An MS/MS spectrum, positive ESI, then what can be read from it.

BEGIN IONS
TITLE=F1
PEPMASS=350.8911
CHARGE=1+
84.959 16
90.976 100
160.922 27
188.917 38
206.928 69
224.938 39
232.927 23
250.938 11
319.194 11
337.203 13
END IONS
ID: Reads as inorganic or metal-containing ion. RT 1044 s.

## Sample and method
Acquired on: Orbitrap Fusion Lumos
Method: C18 HSS T3, positive mode
Run type: blank
Dataset: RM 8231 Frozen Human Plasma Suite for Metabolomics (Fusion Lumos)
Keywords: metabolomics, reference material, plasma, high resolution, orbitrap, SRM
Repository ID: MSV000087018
